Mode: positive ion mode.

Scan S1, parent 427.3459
95.0864 | 17 [C7H11+]; 97.1020 | 9 [C7H13+]; 109.1020 | 16 [C8H13+]; 121.1021 | 13 [C9H13+]; 123.1179 | 11 [C9H15+]; 125.0970 | 8 [C8H13O+]; 135.1178 | 14 [C10H15+]; 139.1128 | 12 [C9H15O+]; 149.1336 | 13 [C11H17+]; 153.1284 | 10 [C10H17O+]; 163.1493 | 9 [C12H19+]; 167.1443 | 10 [C11H19O+]; 181.1600 | 7 [C12H21O+]; 219.2124 | 28 [C16H27+]; 237.2232 | 34 [C16H29O+]; 247.2075 | 10; 265.2182 | 27 [C17H29O2+]; 283.2288 | 47 [C17H31O3+]; 301.2395 | 100 [C17H33O4+]; 337.2763 | 19 [C21H37O3+]; 355.2866 | 25 [C21H39O4+]; 371.1223 | 15
Annotation: Ion C25H47O5+, likely [M+H]+ of C25H46O5; structure open. Elutes at 25.0 min.

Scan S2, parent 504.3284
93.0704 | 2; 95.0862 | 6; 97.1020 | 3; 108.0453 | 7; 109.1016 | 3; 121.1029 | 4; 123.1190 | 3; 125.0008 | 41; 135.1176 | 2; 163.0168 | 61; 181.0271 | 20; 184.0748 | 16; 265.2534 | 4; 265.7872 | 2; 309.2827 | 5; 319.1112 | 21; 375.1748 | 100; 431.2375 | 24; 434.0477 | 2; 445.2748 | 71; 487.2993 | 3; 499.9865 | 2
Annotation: Fragments with one fitting formula: 108.0453 C6H6NO+, 95.0862 C7H11+. Formula: undetermined. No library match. Elutes at 25.1 min.

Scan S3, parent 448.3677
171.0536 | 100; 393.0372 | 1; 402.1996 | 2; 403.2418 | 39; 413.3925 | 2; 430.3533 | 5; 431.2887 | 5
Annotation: Ion formula probably C24H50NO6+. A better scan would help confirm this. Elutes at 25.1 min.

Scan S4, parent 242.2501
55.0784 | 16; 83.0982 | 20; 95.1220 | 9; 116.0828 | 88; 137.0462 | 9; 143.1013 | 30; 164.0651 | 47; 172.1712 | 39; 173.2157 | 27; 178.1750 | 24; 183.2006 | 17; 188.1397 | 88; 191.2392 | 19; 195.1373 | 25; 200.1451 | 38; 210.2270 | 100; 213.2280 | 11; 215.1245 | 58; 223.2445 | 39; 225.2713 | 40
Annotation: Fragments with one fitting formula: 172.1712 C10H22NO+. Formula: undetermined. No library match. Elutes at 25.1 min.

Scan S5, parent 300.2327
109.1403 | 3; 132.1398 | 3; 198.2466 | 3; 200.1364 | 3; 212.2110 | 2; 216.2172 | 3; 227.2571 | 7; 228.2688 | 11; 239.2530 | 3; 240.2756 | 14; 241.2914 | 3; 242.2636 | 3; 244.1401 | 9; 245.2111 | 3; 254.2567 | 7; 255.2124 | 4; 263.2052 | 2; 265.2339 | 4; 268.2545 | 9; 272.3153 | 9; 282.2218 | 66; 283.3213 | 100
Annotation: Ion formula probably C18H31NNaO+. This ion alone may not settle the call. Elutes at 25.1 min.

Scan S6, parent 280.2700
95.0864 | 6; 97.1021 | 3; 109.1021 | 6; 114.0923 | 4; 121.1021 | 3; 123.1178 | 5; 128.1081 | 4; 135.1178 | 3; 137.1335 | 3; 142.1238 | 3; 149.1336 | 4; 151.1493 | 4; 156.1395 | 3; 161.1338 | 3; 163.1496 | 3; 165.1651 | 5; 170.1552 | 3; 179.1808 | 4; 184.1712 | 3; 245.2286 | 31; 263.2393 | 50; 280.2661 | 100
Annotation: Formula: undetermined. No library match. Elutes at 25.0 min.

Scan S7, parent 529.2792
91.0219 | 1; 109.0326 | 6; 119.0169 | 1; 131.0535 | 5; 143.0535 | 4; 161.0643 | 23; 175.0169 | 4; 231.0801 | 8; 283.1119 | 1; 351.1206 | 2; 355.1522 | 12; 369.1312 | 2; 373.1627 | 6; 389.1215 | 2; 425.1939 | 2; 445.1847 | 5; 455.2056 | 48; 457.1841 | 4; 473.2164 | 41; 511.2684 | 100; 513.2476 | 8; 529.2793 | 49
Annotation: Mass differences fit H2O to 511.2684, C4H8 to 473.2164. Ranked ion formulas (unconfirmed): C27H46O6PS+, score 0.36; C32H42NaO3S+, score 0.26. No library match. Elutes at 25.2 min.

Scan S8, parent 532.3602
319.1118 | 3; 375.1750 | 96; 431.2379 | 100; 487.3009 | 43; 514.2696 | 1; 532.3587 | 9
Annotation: Mass differences fit C2H7N to 487.3009. Ranked ion formulas (unconfirmed): C31H51NO4P+, score 0.20. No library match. Elutes at 25.0 min.

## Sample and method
Organism: Mus musculus
Instrument: LTQ Orbitrap Velos
Study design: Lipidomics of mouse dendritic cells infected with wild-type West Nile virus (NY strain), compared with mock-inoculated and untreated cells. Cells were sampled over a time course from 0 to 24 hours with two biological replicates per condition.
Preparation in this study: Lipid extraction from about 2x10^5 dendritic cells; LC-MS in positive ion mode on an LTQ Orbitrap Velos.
This injection: method: lipidomics, positive mode, LTQ Orbitrap Velos; material: dendritic cells; time: 4 h; treatment: mock inoculum
Study: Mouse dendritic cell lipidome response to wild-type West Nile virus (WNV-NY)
